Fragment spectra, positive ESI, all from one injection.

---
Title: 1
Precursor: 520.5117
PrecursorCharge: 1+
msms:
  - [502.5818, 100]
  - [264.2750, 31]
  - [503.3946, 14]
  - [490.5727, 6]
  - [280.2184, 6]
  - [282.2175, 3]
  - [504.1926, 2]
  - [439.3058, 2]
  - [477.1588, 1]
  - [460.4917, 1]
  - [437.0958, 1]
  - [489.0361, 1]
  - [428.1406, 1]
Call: Tentative composition C34H66NO2+. Some main peaks are unassigned, so the spectrum may be mixed. RT = 0.7 min

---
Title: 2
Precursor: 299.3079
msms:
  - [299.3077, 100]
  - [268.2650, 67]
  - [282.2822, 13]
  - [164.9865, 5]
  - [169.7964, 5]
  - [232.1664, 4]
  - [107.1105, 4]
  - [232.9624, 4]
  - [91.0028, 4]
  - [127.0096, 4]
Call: Neutral losses: NH3 to 282.2822, CH5N to 268.2650. Candidate ion formulas, none certain: C18H39N2O+ (score 0.33, explains 31%). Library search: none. RT = 1.1 min

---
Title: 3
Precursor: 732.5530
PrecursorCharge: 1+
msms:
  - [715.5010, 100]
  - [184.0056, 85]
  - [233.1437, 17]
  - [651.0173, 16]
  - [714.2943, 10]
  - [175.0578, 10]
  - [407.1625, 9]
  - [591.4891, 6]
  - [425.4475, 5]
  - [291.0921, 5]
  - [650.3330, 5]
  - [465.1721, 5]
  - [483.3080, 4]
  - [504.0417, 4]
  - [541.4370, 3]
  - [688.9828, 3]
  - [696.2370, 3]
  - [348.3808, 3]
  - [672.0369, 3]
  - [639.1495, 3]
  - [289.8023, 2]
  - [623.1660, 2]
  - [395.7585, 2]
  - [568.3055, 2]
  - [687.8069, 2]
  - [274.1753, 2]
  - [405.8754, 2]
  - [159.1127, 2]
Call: Tentative composition C36H78NO13+. A better scan would help confirm this. Some main peaks are unassigned, so the spectrum may be mixed. RT = 4.5 min

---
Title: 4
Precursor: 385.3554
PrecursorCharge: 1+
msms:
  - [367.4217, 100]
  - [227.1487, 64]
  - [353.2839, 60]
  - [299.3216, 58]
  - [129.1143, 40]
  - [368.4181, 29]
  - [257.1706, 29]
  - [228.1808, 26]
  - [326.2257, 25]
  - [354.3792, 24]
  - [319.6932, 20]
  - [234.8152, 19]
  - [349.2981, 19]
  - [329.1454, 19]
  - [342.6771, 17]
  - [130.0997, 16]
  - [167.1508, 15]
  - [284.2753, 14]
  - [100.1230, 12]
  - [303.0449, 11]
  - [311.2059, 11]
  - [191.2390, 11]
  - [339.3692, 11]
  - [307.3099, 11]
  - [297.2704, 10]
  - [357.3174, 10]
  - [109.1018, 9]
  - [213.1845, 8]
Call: Small ions: 129.1143 C5H13N4+, 109.1018 C8H13+. Formula: undetermined. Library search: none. RT = 7.2 min

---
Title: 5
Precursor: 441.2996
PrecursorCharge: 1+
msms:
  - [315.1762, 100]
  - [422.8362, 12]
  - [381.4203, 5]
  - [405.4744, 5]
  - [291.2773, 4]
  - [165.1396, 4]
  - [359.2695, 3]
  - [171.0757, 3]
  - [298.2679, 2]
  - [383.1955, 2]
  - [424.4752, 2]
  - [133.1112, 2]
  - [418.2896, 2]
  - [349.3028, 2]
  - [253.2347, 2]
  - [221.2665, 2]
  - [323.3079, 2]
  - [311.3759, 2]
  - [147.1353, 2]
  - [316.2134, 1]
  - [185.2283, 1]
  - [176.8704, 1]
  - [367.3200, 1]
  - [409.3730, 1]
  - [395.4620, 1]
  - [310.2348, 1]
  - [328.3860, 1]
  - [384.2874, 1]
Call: Tentative composition C26H42NaO4+. This ion alone may not settle the call. Some main peaks are unassigned, so the spectrum may be mixed. RT = 13.5 min

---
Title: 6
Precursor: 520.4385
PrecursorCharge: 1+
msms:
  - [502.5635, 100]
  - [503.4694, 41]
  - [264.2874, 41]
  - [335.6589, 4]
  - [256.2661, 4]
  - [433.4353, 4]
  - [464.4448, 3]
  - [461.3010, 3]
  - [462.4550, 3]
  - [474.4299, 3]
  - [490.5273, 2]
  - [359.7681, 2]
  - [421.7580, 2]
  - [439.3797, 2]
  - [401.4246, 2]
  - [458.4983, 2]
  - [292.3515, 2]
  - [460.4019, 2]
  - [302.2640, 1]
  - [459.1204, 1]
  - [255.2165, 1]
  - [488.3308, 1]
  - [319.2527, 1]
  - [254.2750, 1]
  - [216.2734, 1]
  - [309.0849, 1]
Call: Tentative composition C32H58NO4+. A better scan would help confirm this. Some main peaks are unassigned, so the spectrum may be mixed. RT = 14.8 min

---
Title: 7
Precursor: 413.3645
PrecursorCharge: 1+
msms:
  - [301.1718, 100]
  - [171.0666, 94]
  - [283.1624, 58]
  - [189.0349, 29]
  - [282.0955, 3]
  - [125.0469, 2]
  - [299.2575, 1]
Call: The ion is C25H49O4+. A better scan would help confirm this. Some main peaks are unassigned, so the spectrum may be mixed. RT = 14.9 min

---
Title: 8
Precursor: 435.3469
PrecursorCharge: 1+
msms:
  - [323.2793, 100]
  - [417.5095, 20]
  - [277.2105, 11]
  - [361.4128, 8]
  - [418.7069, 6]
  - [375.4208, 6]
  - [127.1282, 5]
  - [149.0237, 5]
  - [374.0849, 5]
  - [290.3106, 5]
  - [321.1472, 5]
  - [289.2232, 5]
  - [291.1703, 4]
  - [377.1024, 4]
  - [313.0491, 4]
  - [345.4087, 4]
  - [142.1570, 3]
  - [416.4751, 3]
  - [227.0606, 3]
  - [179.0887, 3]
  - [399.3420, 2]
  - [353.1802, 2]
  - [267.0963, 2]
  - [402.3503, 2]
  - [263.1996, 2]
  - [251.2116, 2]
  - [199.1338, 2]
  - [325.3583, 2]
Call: The ion is C25H48NaO4+. This ion alone may not settle the call. Some main peaks are unassigned, so the spectrum may be mixed. RT = 15.0 min

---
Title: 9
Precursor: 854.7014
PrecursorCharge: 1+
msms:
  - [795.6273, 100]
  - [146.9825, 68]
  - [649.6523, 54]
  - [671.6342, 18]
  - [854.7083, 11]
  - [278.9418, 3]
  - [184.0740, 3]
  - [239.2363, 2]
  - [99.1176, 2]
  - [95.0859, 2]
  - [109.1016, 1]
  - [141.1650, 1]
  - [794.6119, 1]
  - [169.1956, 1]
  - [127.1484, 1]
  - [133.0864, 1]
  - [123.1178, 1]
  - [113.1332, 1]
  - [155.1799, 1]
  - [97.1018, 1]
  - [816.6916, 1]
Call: Likely formula C48H98NO7P ([M+Na]+, ion C48H98NNaO7P+). Class: Glycerophospholipids. Confidence 0.94. RT = 25.8 min.
Assigned peaks: 854.7083 precursor; 795.6273 C45H89NaO7P+; 671.6342 C43H84NaO3+; 649.6523 C43H85O3+; 146.9825 C2H5NaO4P+

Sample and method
Sample origin: Homo sapiens
Instrument: LTQ Orbitrap Velos
Time: 48 h
Treatment: viral protein N plasmid
Material: cells
Strain: HEK293T
Dataset: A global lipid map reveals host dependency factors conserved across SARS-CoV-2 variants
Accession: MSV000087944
